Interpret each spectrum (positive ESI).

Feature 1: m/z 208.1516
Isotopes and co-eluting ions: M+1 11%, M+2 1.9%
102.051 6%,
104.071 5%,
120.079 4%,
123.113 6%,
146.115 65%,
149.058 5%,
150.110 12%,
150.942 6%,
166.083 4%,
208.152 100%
Tentative composition C9H22NO4+. This spectrum alone may not be enough to confirm it. Retention time: 76 s. Collision energy 14.

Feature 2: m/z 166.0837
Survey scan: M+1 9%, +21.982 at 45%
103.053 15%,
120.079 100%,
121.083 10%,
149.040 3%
Composition C9H12NO2+; not identified further. Confidence 0.92. Retention time: 84 s. Collision energy 11.
Ranked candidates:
- Cinnamic acid, O=C(O)C=Cc1ccccc1 as [M+NH4]+: 0.30
- Phenylalanine, NC(Cc1ccccc1)C(=O)O as [M+H]+: 0.08
- none of these: 0.62

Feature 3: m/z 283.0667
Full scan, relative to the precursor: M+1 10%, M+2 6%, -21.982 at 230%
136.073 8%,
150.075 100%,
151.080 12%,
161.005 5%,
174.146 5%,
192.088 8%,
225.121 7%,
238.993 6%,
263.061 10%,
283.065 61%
Mass differences fit HF to 263.061. Retention time: 85 s. Collision energy 20.

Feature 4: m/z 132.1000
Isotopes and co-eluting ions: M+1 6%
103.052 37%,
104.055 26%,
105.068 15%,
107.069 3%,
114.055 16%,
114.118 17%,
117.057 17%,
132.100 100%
Not annotated. Retention time: 85 s. Collision energy 8.1.

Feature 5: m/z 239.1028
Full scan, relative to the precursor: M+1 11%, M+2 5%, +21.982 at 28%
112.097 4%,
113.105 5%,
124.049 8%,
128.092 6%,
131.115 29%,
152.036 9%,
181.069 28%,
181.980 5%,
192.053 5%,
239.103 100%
Composition C8H19N2O4S+; not identified further. A better scan would help confirm this. Retention time: 93 s. Collision energy 17.

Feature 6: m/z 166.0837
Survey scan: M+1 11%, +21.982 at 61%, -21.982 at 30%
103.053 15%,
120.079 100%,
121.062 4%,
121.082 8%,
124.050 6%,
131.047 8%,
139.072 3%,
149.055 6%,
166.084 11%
Composition C9H12NO2+; not identified further. Confidence 0.92. Retention time: 93 s. Collision energy 11.
Ranked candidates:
- Cinnamic acid, O=C(O)C=Cc1ccccc1 as [M+NH4]+: 0.30
- Phenylalanine, NC(Cc1ccccc1)C(=O)O as [M+H]+: 0.08
- none of these: 0.62

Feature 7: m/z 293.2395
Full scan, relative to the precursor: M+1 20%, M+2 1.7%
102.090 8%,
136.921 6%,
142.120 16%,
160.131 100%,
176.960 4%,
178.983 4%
Tentative composition C14H33N2O4+. A better scan would help confirm this. Much of the strong signal is not assigned to this ion. Retention time: 96 s. Collision energy 21.

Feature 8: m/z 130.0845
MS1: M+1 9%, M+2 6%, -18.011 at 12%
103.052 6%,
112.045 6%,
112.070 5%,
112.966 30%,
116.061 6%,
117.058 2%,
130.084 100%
Tentative composition C6H12NO2+. A better scan would help confirm this. Retention time: 100 s. Collision energy 8.

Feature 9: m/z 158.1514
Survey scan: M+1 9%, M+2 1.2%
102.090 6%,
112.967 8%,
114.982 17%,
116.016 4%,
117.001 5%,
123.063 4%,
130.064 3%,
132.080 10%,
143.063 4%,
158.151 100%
Mass differences fit C4H8 to 102.090. Retention time: 101 s. Collision energy 10.

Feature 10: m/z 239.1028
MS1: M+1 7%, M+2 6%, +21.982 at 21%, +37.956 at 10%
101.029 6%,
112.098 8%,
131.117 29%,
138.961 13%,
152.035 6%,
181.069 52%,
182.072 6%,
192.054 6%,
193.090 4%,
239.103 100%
Composition C8H19N2O4S+; not identified further. A better scan would help confirm this. Retention time: 101 s. Collision energy 17.

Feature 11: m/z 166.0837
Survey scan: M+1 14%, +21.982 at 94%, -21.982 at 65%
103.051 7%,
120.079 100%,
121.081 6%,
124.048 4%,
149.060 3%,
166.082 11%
Mass differences fit CH2O2 to 120.079. By mass alone: 120.079 C8H10N+. Often a marker: 120.079 (phenylalanine immonium); isomers are possible. Retention time: 101 s. Collision energy 11.

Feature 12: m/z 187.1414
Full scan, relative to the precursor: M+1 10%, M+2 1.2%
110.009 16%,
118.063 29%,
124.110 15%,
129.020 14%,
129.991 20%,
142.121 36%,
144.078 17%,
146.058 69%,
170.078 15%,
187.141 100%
Mass differences fit CH3NO to 142.121. Retention time: 104 s. Collision energy 13.

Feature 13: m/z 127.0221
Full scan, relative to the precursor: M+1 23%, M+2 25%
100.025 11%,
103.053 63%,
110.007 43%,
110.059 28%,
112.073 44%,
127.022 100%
Unknown. Retention time: 104 s. Collision energy 7.7.

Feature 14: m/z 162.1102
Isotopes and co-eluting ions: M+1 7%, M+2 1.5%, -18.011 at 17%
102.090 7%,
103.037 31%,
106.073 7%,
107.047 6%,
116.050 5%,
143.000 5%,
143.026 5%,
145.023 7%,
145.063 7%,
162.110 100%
Composition C7H16NO3+; not identified further. A better scan would help confirm this. Retention time: 109 s. Collision energy 10.5.

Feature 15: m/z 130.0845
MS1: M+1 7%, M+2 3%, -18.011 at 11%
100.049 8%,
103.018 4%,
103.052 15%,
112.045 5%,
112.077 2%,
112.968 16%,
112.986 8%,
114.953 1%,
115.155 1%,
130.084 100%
Composition C6H12NO2+; not identified further. A better scan would help confirm this. Retention time: 109 s. Collision energy 8.

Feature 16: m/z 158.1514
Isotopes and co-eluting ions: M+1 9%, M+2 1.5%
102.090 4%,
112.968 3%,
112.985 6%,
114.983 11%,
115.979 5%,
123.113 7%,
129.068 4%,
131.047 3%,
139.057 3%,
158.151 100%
Mass differences fit H2O + NH3 to 123.113, C4H8 to 102.090. Retention time: 110 s. Collision energy 10.

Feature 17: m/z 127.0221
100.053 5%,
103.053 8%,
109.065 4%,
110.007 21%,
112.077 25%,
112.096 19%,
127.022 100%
Unknown. Retention time: 114 s. Collision energy 7.7.

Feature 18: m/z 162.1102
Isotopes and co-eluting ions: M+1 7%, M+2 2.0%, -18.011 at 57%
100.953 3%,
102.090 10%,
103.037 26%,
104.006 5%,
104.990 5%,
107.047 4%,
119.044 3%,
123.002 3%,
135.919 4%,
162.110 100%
Composition C7H16NO3+; not identified further. A better scan would help confirm this. Retention time: 120 s. Collision energy 10.5.

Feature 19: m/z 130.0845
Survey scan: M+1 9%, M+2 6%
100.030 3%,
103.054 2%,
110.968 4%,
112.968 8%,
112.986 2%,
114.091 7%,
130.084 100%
Tentative composition C6H12NO2+. A better scan would help confirm this. Retention time: 121 s. Collision energy 8.

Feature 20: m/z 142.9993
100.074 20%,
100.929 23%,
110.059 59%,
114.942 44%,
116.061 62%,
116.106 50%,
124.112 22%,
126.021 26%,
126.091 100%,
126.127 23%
Unassigned. Retention time: 121 s. Collision energy 9.

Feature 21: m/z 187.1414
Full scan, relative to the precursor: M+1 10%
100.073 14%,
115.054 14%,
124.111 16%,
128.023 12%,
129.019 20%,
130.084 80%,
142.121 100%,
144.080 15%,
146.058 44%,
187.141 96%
Mass differences fit CH3NO to 142.121. By mass alone: 124.111 C8H14N+. Retention time: 124 s. Collision energy 13.

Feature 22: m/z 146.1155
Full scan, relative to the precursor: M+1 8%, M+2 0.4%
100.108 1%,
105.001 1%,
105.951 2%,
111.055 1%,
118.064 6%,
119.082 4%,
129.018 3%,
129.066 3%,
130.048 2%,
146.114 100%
Unassigned. Retention time: 128 s. Collision energy 9.

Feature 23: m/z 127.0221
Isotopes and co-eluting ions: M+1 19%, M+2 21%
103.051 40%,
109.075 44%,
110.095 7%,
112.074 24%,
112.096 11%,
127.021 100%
Unassigned. Retention time: 128 s. Collision energy 7.7.

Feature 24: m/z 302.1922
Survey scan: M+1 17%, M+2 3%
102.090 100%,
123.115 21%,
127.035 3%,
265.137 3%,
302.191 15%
[M+H]+ of C15H27NO5; best candidate, uncertain: CC1(C)CC(OC(=O)CCC(=O)O)CC(C)(C)N1CCO. A better scan would help confirm this. Confidence 0.58. Retention time: 133 s. Collision energy 22.
Ranked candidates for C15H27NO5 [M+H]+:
- CC1(C)CC(OC(=O)CCC(=O)O)CC(C)(C)N1CCO: 0.58
- CC1(C)CC(O)CC(C)(C)N1CCOC(=O)CCC(=O)O: 0.04
- CCON1C(C)(C)CC(OC(=O)CCC(=O)O)CC1(C)C: 0.03
- CC(O)N1C(C)(C)CC(OC(=O)CCC(=O)O)CC1(C)C: 0.03
- none of these: 0.32

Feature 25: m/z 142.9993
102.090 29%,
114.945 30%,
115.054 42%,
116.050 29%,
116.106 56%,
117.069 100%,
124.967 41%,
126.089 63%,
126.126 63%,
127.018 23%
Unassigned. Retention time: 134 s. Collision energy 9.

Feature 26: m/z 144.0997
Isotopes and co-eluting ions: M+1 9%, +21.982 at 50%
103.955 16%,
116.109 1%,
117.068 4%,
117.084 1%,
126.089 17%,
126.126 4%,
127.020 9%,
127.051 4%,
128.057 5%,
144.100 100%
Mass differences fit H2O to 126.089. Retention time: 135 s. Collision energy 9.

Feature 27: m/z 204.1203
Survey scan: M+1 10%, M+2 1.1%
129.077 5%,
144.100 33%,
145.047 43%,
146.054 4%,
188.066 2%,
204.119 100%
Mass differences fit C3H9N to 145.047, C2H4O2 to 144.100. Retention time: 136 s. Collision energy 14.

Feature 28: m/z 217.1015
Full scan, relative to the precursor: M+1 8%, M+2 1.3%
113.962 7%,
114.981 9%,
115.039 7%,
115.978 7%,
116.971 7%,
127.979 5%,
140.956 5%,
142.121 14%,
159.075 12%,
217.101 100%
No confident match or formula. Retention time: 136 s. Collision energy 14.9.

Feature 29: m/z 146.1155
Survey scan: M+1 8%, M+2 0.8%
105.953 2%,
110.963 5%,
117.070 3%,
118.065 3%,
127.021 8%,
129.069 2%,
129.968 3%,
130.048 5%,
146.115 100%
Tentative composition C7H16NO2+. A better scan would help confirm this. Retention time: 137 s. Collision energy 9.

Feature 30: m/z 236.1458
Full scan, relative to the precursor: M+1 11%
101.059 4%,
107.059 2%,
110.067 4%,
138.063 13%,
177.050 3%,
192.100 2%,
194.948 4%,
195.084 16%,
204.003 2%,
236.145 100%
Not annotated. Retention time: 137 s. Collision energy 16.

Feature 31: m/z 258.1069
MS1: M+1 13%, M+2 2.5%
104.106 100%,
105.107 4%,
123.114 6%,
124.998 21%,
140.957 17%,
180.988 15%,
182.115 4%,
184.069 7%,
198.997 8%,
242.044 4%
Composition C8H21NO6P+; not identified further. Class: Glycerophospholipids. A better scan would help confirm this. Confidence 0.94. Retention time: 137 s. Collision energy 18.

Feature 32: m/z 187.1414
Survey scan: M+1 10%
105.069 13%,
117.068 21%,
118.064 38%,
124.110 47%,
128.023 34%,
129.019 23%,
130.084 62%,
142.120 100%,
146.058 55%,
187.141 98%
Mass differences fit CH3NO to 142.120. Retention time: 137 s. Collision energy 13.

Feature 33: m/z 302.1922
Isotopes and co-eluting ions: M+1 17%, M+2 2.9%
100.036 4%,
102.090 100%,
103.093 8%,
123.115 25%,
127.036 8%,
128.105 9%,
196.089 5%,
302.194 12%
Ion C15H28NO5+, likely [M+H]+ of C15H27NO5; structure open. A better scan would help confirm this. Confidence 0.90. Retention time: 144 s. Collision energy 22.
Ranked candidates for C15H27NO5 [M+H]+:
- CC1(C)CC(OC(=O)CCC(=O)O)CC(C)(C)N1CCO: 0.39
- CCON1C(C)(C)CC(OC(=O)CCC(=O)O)CC1(C)C: 0.08
- CC(O)N1C(C)(C)CC(OC(=O)CCC(=O)O)CC1(C)C: 0.04
- none of these: 0.49

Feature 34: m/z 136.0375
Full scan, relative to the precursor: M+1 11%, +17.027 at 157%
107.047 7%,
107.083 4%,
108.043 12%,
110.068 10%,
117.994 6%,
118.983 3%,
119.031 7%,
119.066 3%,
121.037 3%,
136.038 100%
Composition C7H6NO2+; not identified further. A better scan would help confirm this. Retention time: 144 s. Collision energy 8.

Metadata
Source: Homo sapiens
Mass spectrometer: Agilent 6550 QTOF
Method: RPLC positive mode
Material: follicular fluid
Run details: fertility status: Control; sample source: Follicular fluid
Project: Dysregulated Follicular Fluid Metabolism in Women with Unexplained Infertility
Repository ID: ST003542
